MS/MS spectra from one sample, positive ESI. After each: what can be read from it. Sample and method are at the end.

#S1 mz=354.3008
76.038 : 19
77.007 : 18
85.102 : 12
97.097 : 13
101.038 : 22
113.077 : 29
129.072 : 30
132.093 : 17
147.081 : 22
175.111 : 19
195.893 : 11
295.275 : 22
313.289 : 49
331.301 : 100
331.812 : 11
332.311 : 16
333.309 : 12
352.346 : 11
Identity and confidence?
By mass alone: 101.038 C8H5+, 85.102 C6H13+, 76.038 C2H6NO2+. Retention time: 324 s.

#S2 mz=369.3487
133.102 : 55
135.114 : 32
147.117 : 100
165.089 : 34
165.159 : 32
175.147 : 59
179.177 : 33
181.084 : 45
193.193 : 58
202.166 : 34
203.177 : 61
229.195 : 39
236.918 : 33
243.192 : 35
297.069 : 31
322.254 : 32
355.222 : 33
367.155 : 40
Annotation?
By mass alone: 147.117 C11H15+. Formula candidates: C22H45N2O2+ (score 0.29, explains 29%); C27H45+ (score 0.14, explains 31%). Retention time: 351 s.

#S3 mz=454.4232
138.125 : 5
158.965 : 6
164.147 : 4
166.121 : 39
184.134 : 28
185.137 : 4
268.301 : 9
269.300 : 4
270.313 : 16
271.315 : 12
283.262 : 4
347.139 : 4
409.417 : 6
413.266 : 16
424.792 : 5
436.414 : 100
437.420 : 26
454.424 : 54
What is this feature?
[M+H]+ of C28H55NO3; a weak lead is 10-(octadecylamino)-10-oxodecanoic acid, CCCCCCCCCCCCCCCCCCNC(=O)CCCCCCCCC(=O)O or something close to it. Retention time: 353 s.
Annotated peaks: 166.121 = C10H16NO+; 184.134 = C10H18NO2+; 268.301 = C18H38N+; 270.313 = C18H40N+; 283.262 = C18H35O2+; 436.414 = C28H54NO2+; 454.424 = precursor
Candidates for C28H55NO3 [M+H]+, with the chance of each: 10-(octadecylamino)-10-oxodecanoic acid, CCCCCCCCCCCCCCCCCCNC(=O)CCCCCCCCC(=O)O (0.63); something else (0.37)

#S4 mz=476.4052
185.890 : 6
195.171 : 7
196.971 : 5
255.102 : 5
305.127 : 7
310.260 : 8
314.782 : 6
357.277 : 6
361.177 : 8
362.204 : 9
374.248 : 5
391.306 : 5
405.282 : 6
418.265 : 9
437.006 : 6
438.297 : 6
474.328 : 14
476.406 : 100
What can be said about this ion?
Ion formula probably C28H55NNaO3+. Another ion of the same compound would help confirm this. Retention time: 354 s.

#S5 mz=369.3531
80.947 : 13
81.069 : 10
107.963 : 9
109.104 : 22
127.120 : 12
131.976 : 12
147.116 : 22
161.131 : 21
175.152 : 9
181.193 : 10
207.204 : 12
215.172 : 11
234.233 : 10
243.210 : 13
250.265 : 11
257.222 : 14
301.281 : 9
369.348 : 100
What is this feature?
Ion formula probably C27H45+. The call may need more than this one scan. Retention time: 387 s.

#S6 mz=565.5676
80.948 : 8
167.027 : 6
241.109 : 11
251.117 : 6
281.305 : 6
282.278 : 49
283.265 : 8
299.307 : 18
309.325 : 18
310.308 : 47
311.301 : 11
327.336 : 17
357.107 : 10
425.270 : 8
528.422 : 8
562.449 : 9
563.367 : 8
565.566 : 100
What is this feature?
[M+H]+ of C36H72N2O2; a weak lead is N-[2-(hexadecanoylamino)ethyl]octadecanamide, CCCCCCCCCCCCCCCCCC(=O)NCCNC(=O)CCCCCCCCCCCCCCC or something close to it. This scan alone may not settle the call. Retention time: 387 s.
Annotated peaks: 282.278 = C18H36NO+; 299.307 = C18H39N2O+; 309.325 = C20H41N2+; 310.308 = C20H40NO+; 327.336 = C20H43N2O+; 565.566 = precursor
Candidates for C36H72N2O2 [M+H]+, with the chance of each: N-[2-(hexadecanoylamino)ethyl]octadecanamide, CCCCCCCCCCCCCCCCCC(=O)NCCNC(=O)CCCCCCCCCCCCCCC (0.68); something else (0.32)

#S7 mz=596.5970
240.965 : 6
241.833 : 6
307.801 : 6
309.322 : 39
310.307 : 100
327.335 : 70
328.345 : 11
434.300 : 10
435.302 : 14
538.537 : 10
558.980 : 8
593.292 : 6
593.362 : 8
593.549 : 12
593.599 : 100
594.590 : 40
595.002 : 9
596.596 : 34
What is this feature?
Ion formula probably C38H78NO3+. Much of the strong signal is not assigned to this ion. Retention time: 388 s.

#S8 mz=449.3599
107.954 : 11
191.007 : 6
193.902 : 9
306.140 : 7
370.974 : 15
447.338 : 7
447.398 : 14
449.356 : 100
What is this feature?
Ion formula probably C26H50NaO4+. Another ion of the same compound would help confirm this. Retention time: 390 s.

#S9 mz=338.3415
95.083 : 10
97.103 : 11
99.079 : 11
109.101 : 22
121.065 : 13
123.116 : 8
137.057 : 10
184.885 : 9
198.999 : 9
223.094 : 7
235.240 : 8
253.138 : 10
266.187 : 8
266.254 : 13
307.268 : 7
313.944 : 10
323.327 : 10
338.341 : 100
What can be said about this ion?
Ion formula probably C22H44NO+. Retention time: 400 s.

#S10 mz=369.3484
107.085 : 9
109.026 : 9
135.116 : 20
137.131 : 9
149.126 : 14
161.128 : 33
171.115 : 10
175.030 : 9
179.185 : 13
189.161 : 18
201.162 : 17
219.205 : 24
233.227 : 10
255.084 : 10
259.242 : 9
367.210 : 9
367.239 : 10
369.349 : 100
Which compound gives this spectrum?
Ion formula probably C27H45+. The call may need more than this one scan. Retention time: 402 s.

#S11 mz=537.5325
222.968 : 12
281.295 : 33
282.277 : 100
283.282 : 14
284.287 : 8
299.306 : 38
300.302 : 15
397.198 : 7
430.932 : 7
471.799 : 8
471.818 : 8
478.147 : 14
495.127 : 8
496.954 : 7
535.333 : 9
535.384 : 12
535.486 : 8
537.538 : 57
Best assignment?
Ion formula probably C34H69N2O2+. This scan alone may not settle the call. Retention time: 422 s.
Annotated peaks: 281.295 = C18H37N2+; 282.277 = C18H36NO+; 299.306 = C18H39N2O+; 537.538 = precursor
Candidates for C34H68N2O2 [M+H]+, with the chance of each: N-[2-(hexadecanoylamino)ethyl]hexadecanamide, CCCCCCCCCCCCCCCC(=O)NCCNC(=O)CCCCCCCCCCCCCCC (0.14); something else (0.86)

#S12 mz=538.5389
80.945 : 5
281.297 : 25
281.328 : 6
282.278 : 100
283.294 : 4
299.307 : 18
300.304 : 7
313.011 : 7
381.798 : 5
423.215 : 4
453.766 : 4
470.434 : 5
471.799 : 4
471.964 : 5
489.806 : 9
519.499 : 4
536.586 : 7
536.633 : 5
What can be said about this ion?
Likely formula C34H68N2O2 ([M+H]+, ion C34H69N2O2+). The selected precursor is its M+1 isotope peak. Retention time: 424 s.

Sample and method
Sample origin: Homo sapiens
Acquired on: maXis
Dataset: DrugMetabolism
Tags: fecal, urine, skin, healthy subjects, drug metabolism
